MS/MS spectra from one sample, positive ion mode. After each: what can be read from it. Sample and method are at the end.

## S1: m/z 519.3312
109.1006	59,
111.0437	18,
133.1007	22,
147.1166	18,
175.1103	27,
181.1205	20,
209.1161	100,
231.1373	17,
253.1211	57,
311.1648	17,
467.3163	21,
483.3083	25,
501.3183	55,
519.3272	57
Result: Tentative composition C30H47O7+. Retention time: 299 s.
Annotated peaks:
519.3272 C30H47O7+ (precursor)
501.3183 C30H45O6+
483.3083 C30H43O5+
253.1211 C17H17O2+
231.1373 C15H19O2+
209.1161 C12H17O3+
181.1205 C11H17O2+
175.1103 C12H15O+
147.1166 C11H15+
111.0437 C6H7O2+
109.1006 C8H13+
Chance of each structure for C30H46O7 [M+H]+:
Cucurbitacin F, CC(C)(O)C=CC(=O)C(C)(O)C1C(O)CC2(C)C3CC=C4C(CC(O)C(O)C4(C)C)C3(C)C(=O)CC12C (0.31)
Cucurbitacin R, CC(C)(O)CCC(=O)C(C)(O)C1C(O)CC2(C)C3CC=C4C(CC(O)C(=O)C4(C)C)C3(C)C(=O)CC12C (0.08)
something else (0.61)

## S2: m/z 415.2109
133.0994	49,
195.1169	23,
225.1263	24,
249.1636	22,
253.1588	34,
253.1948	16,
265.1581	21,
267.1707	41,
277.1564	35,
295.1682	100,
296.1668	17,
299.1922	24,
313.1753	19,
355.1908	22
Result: Tentative composition C24H31O6+. May be an in-source fragment. Retention time: 294 s.
Annotated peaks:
355.1908 C22H27O4+
295.1682 C20H23O2+
277.1564 C20H21O+
265.1581 C19H21O+
253.1948 C19H25+
253.1588 C18H21O+
249.1636 C19H21+
225.1263 C16H17O+
195.1169 C15H15+

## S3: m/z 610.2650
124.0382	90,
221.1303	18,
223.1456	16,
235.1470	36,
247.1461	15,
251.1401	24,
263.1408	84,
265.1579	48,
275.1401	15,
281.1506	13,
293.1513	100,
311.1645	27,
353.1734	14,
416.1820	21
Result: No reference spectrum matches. No formula scored well. Retention time: 284 s.

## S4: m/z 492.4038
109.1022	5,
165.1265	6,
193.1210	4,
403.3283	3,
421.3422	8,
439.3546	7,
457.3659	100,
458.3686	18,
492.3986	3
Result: Ion C30H54NO4+, likely [M+NH4]+ of C30H50O4; structure open. Retention time: 296 s.
Annotated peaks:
492.3986 C30H54NO4+ (precursor)
457.3659 C30H49O3+
439.3546 C30H47O2+
421.3422 C30H45O+
193.1210 C12H17O2+
165.1265 C11H17O+
Chance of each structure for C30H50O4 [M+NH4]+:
eichlerianic acid, C=C(C)C1CCC2(C)C(CCC3C(C4(C)CCC(C(C)(C)O)O4)CCC32C)C1(C)CCC(=O)O (0.05)
Bryodulcosigenin, CC(CCC(O)C(C)(C)O)C1CCC2(C)C3CC=C4C(CCC(O)C4(C)C)C3(C)C(=O)CC12C (0.04)
Soyasapogenol A, CC1(C)CC2C3=CCC4C5(C)CCC(O)C(C)(CO)C5CCC4(C)C3(C)CCC2(C)C(O)C1O (0.04)
something else (0.87)

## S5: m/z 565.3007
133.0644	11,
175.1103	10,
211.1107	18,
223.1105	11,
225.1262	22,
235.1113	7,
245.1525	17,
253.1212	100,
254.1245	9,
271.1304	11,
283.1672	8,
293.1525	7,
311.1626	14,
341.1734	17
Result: Ion C30H45O10+, likely [M+H]+ of C30H44O10; structure open. Retention time: 317 s.
Annotated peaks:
341.1734 C21H25O4+
311.1626 C20H23O3+
293.1525 C20H21O2+
283.1672 C19H23O2+
271.1304 C17H19O3+
253.1212 C17H17O2+
245.1525 C16H21O2+
235.1113 C17H15O+
225.1262 C16H17O+
223.1105 C16H15O+
211.1107 C15H15O+
175.1103 C12H15O+
133.0644 C9H9O+

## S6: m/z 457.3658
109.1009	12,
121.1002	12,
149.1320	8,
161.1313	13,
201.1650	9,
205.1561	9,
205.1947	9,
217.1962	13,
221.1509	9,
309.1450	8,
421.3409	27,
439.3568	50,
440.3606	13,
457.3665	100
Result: Ion C30H49O3+, likely [M+H]+ of C30H48O3; structure open. Retention time: 299 s.
Annotated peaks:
457.3665 C30H49O3+ (precursor)
439.3568 C30H47O2+
205.1947 C15H25+
109.1009 C8H13+

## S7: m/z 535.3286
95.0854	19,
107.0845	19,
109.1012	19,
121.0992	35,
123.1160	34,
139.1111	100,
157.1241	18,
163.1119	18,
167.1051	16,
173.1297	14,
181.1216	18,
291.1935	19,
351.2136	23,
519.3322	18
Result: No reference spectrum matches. No formula scored well. Fragments with one fitting formula: 163.1119 C11H15O+, 123.1160 C9H15+, 109.1012 C8H13+, 107.0845 C8H11+, 95.0854 C7H11+. Retention time: 317 s.

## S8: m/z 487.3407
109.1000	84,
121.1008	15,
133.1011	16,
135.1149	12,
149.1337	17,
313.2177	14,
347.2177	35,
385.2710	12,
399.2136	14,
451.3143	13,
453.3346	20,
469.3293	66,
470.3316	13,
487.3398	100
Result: The ion is C30H47O5+. This scan alone may not settle the call. Retention time: 284 s.

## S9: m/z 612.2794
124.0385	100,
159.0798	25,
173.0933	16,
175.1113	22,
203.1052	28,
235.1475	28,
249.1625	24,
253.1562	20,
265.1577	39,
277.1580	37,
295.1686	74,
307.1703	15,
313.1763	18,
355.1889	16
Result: Ion C33H42NO10+, likely [M+H]+ of C33H41NO10; structure open. Class: Carboxylic acids and derivatives. Retention time: 295 s.
Annotated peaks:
355.1889 C22H27O4+
295.1686 C20H23O2+
277.1580 C20H21O+
265.1577 C19H21O+
253.1562 C18H21O+
249.1625 C19H21+
235.1475 C18H19+
203.1052 C13H15O2+
175.1113 C12H15O+
159.0798 C11H11O+
124.0385 C6H6NO2+

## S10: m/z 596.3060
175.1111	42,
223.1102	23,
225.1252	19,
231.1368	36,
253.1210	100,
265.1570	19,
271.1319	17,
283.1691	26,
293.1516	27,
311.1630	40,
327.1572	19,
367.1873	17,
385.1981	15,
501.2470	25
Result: Tentative composition C30H46NO11+. Retention time: 295 s.
Annotated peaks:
501.2470 C28H37O8+
385.1981 C23H29O5+
327.1572 C20H23O4+
311.1630 C20H23O3+
293.1516 C20H21O2+
283.1691 C19H23O2+
271.1319 C17H19O3+
265.1570 C19H21O+
253.1210 C17H17O2+
231.1368 C15H19O2+
225.1252 C16H17O+
223.1102 C16H15O+
175.1111 C12H15O+

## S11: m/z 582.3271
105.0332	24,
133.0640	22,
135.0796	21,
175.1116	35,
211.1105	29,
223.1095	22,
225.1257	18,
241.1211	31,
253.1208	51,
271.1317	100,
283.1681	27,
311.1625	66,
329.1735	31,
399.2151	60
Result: Tentative composition C30H48NO10+. Retention time: 284 s.
Annotated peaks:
329.1735 C20H25O4+
311.1625 C20H23O3+
283.1681 C19H23O2+
271.1317 C17H19O3+
253.1208 C17H17O2+
241.1211 C16H17O2+
225.1257 C16H17O+
223.1095 C16H15O+
211.1105 C15H15O+
175.1116 C12H15O+
135.0796 C9H11O+
133.0640 C9H9O+
105.0332 C7H5O+

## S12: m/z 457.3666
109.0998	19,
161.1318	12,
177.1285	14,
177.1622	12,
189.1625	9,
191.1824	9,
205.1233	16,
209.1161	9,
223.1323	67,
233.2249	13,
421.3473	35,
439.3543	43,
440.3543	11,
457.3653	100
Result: Tentative composition C30H49O3+. This scan alone may not settle the call. Retention time: 309 s.
Annotated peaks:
457.3653 C30H49O3+ (precursor)
439.3543 C30H47O2+
233.2249 C17H29+
223.1323 C13H19O3+
209.1161 C12H17O3+
189.1625 C14H21+
177.1622 C13H21+
109.0998 C8H13+

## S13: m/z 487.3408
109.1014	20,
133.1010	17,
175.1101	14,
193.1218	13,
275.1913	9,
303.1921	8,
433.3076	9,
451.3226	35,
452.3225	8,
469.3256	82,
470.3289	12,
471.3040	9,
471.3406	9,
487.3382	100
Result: The ion is C30H47O5+. Retention time: 302 s.

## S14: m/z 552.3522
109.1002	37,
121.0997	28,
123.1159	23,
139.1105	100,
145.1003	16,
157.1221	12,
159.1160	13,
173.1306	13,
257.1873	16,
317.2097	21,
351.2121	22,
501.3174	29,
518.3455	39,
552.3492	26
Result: Ion C30H50NO8+, likely [M+NH4]+ of C30H46O8; structure open. Retention time: 314 s.
Annotated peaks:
552.3492 C30H50NO8+ (precursor)
317.2097 C20H29O3+
257.1873 C18H25O+
173.1306 C13H17+
159.1160 C12H15+
157.1221 C9H17O2+
145.1003 C11H13+
139.1105 C9H15O+
123.1159 C9H15+
109.1002 C8H13+

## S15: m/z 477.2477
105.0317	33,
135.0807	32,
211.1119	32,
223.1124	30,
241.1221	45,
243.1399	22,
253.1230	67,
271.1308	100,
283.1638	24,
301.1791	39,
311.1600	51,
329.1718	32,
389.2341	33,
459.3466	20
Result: Tentative composition C26H37O8+. This scan alone may not settle the call. Retention time: 286 s.

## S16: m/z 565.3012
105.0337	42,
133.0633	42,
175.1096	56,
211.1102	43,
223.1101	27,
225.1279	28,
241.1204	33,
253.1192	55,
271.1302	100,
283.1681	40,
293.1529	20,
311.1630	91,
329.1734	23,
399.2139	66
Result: Ion C30H45O10+, likely [M+H]+ of C30H44O10; structure open. Retention time: 283 s.
Annotated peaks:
399.2139 C24H31O5+
329.1734 C20H25O4+
311.1630 C20H23O3+
293.1529 C20H21O2+
283.1681 C19H23O2+
271.1302 C17H19O3+
241.1204 C16H17O2+
223.1101 C16H15O+
211.1102 C15H15O+
133.0633 C9H9O+
105.0337 C7H5O+

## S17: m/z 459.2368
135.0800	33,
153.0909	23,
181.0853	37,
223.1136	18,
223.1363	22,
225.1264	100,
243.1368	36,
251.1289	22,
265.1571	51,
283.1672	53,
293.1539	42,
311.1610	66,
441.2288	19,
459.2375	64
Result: Tentative composition C26H35O7+. Retention time: 310 s.
Annotated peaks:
459.2375 C26H35O7+ (precursor)
311.1610 C20H23O3+
293.1539 C20H21O2+
283.1672 C19H23O2+
265.1571 C19H21O+
243.1368 C16H19O2+
225.1264 C16H17O+
181.0853 C10H13O3+
153.0909 C9H13O2+
135.0800 C9H11O+

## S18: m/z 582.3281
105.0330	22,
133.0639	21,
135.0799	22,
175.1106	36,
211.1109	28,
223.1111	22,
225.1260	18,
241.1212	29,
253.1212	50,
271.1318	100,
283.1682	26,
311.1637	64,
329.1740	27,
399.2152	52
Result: Tentative composition C30H48NO10+. Retention time: 289 s.
Annotated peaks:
329.1740 C20H25O4+
311.1637 C20H23O3+
283.1682 C19H23O2+
271.1318 C17H19O3+
253.1212 C17H17O2+
241.1212 C16H17O2+
225.1260 C16H17O+
223.1111 C16H15O+
211.1109 C15H15O+
175.1106 C12H15O+
135.0799 C9H11O+
133.0639 C9H9O+
105.0330 C7H5O+

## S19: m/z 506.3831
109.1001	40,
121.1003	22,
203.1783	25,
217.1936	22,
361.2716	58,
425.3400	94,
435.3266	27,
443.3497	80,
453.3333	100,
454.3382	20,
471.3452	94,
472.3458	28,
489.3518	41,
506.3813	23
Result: Ion C30H52NO5+, likely [M+NH4]+ of C30H48O5; structure open. Retention time: 313 s.
Annotated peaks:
506.3813 C30H52NO5+ (precursor)
471.3452 C30H47O4+
453.3333 C30H45O3+
443.3497 C29H47O3+
425.3400 C29H45O2+
361.2716 C23H37O3+
217.1936 C16H25+
203.1783 C15H23+
109.1001 C8H13+

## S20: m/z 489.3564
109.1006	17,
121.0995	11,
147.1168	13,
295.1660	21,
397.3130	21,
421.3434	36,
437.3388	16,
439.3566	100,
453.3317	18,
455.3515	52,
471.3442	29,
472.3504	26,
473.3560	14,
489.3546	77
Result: The ion is C30H49O5+. Retention time: 304 s.

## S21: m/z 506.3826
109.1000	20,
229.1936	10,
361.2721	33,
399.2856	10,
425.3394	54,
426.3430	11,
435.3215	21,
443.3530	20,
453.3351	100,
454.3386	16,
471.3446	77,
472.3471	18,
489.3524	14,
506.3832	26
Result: Ion C30H52NO5+, likely [M+NH4]+ of C30H48O5; structure open. Retention time: 298 s.
Annotated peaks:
506.3832 C30H52NO5+ (precursor)
489.3524 C30H49O5+
471.3446 C30H47O4+
453.3351 C30H45O3+
435.3215 C30H43O2+
425.3394 C29H45O2+
361.2721 C23H37O3+
229.1936 C17H25+
109.1000 C8H13+

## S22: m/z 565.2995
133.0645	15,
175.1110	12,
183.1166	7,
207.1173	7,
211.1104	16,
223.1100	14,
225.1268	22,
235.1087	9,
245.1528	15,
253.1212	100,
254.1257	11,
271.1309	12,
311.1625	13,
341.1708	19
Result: Ion C30H45O10+, likely [M+H]+ of C30H44O10; structure open. Retention time: 313 s.
Annotated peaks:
311.1625 C20H23O3+
271.1309 C17H19O3+
253.1212 C17H17O2+
245.1528 C16H21O2+
225.1268 C16H17O+
223.1100 C16H15O+
211.1104 C15H15O+
183.1166 C14H15+
175.1110 C12H15O+
133.0645 C9H9O+

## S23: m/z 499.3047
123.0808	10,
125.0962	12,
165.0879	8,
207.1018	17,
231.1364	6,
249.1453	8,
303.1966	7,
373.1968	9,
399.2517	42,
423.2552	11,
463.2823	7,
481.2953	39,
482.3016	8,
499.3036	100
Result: Ion C30H43O6+, likely [M+H]+ of C30H42O6; structure open. Retention time: 318 s.
Annotated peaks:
499.3036 C30H43O6+ (precursor)
481.2953 C30H41O5+
463.2823 C30H39O4+
399.2517 C25H35O4+
231.1364 C15H19O2+
207.1018 C12H15O3+
125.0962 C8H13O+
123.0808 C8H11O+

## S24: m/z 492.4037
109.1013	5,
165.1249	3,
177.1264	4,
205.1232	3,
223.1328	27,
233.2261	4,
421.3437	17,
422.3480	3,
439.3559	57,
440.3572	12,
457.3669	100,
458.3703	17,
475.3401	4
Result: Ion C30H54NO4+, likely [M+NH4]+ of C30H50O4; structure open. Retention time: 309 s.
Annotated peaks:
457.3669 C30H49O3+
439.3559 C30H47O2+
421.3437 C30H45O+
233.2261 C17H29+
223.1328 C13H19O3+
177.1264 C12H17O+
109.1013 C8H13+
Chance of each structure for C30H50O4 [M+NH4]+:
eichlerianic acid, C=C(C)C1CCC2(C)C(CCC3C(C4(C)CCC(C(C)(C)O)O4)CCC32C)C1(C)CCC(=O)O (0.05)
Bryodulcosigenin, CC(CCC(O)C(C)(C)O)C1CCC2(C)C3CC=C4C(CCC(O)C4(C)C)C3(C)C(=O)CC12C (0.04)
Soyasapogenol A, CC1(C)CC2C3=CCC4C5(C)CCC(O)C(C)(CO)C5CCC4(C)C3(C)CCC2(C)C(O)C1O (0.04)
something else (0.87)

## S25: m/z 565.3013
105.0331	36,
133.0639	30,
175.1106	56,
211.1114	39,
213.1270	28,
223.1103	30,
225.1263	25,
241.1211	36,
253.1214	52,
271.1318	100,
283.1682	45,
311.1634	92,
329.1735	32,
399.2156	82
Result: Ion C30H45O10+, likely [M+H]+ of C30H44O10; structure open. Retention time: 289 s.
Annotated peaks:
399.2156 C24H31O5+
329.1735 C20H25O4+
311.1634 C20H23O3+
283.1682 C19H23O2+
271.1318 C17H19O3+
253.1214 C17H17O2+
241.1211 C16H17O2+
225.1263 C16H17O+
223.1103 C16H15O+
213.1270 C15H17O+
211.1114 C15H15O+
175.1106 C12H15O+
133.0639 C9H9O+
105.0331 C7H5O+

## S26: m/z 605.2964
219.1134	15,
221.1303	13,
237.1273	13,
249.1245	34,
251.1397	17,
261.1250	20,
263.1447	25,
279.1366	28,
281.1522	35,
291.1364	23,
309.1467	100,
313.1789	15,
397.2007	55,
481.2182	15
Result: Ion C32H45O11+, likely [M+H]+ of C32H44O11; structure open. Retention time: 297 s.
Annotated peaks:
397.2007 C24H29O5+
313.1789 C20H25O3+
309.1467 C20H21O3+
291.1364 C20H19O2+
281.1522 C19H21O2+
279.1366 C19H19O2+
261.1250 C19H17O+
237.1273 C17H17O+
221.1303 C17H17+

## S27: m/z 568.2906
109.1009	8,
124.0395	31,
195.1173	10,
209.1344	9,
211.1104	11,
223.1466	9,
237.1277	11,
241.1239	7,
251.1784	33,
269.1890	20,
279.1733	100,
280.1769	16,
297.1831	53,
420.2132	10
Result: Ion C32H42NO8+, likely [M+H]+ of C32H41NO8; structure open. Retention time: 306 s.
Annotated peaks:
420.2132 C26H30NO4+
297.1831 C20H25O2+
279.1733 C20H23O+
269.1890 C19H25O+
251.1784 C19H23+
237.1277 C17H17O+
223.1466 C17H19+
211.1104 C15H15O+
124.0395 C6H6NO2+
109.1009 C8H13+

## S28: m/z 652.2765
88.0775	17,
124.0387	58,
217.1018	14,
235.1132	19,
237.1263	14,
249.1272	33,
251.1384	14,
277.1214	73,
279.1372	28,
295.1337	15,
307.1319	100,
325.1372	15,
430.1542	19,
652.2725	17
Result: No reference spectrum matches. No formula scored well. Retention time: 286 s.

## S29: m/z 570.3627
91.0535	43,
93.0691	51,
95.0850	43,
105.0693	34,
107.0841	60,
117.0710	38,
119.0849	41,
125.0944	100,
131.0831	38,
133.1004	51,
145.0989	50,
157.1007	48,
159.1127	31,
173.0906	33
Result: Ion C30H52NO9+, likely [M+NH4]+ of C30H48O9; structure open. Retention time: 290 s.
Annotated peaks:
157.1007 C12H13+
119.0849 C9H11+
107.0841 C8H11+
105.0693 C8H9+
95.0850 C7H11+
93.0691 C7H9+
91.0535 C7H7+

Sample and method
Organism: Euphorbia myrsinites
Mass spectrometer: Maxis II q-TOF
Preparation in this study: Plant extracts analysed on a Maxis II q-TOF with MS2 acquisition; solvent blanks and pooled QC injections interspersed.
Project: Various plant parts
MassIVE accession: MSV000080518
